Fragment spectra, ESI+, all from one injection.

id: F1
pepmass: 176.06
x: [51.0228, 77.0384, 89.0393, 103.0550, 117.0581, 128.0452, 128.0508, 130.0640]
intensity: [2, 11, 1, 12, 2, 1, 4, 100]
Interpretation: Likely inorganic or metal-containing ion. A better scan would help confirm this. It comes off at 446 s.

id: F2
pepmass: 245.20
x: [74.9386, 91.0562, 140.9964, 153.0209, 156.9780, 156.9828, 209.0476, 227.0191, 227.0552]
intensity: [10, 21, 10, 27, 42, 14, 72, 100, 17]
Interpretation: Likely inorganic or metal-containing ion. A better scan would help confirm this. It comes off at 445 s.

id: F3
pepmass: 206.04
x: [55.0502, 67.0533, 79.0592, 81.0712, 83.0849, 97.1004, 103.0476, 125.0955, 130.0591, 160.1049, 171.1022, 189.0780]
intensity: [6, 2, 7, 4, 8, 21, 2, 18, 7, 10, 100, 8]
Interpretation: Likely inorganic or metal-containing ion. A better scan would help confirm this. It comes off at 446 s.

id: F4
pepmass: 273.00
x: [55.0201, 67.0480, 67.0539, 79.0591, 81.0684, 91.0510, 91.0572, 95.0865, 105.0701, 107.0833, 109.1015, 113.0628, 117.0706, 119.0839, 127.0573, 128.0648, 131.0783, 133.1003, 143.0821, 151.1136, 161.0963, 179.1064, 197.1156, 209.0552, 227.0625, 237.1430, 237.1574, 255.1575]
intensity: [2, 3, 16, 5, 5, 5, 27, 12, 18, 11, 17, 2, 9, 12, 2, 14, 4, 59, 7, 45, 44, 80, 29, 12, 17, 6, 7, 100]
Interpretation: By mass alone: 67.0539 C5H7+. No confident formula. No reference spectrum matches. It comes off at 445 s.

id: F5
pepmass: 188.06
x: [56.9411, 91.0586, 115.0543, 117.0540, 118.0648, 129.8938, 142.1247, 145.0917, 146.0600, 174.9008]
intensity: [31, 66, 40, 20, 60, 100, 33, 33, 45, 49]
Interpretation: Likely inorganic or metal-containing ion. A better scan would help confirm this. It comes off at 446 s.

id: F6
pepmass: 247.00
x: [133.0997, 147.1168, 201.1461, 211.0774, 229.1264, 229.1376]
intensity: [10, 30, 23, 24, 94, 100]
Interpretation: Likely inorganic or metal-containing ion. A better scan would help confirm this. It comes off at 445 s.

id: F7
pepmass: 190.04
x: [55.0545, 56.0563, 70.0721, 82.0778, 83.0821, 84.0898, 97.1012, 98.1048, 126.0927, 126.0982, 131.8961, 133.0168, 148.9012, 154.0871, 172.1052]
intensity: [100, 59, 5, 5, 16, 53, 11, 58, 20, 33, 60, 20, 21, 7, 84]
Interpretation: Likely inorganic or metal-containing ion. A better scan would help confirm this. It comes off at 446 s.

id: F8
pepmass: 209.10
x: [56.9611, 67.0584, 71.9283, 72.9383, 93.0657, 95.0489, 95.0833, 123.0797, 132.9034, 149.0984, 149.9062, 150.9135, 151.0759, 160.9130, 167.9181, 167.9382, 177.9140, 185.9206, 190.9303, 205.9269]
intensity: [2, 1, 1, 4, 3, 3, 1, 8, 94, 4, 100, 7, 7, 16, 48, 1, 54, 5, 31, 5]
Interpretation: Likely inorganic or metal-containing ion. It comes off at 445 s.

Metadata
Species: Mus musculus
Acquired on: ABI Sciex 5600 TripleTOF
Preparation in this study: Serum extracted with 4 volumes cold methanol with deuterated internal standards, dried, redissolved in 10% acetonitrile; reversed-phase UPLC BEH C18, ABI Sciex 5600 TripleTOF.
Sample: genotype: wild type; material: serum; treatment: none (chow diet); chromatography: Reversed phase; ACQUITY UPLC BEH C18 (100 x 2.1mm,1.7um)
Dataset: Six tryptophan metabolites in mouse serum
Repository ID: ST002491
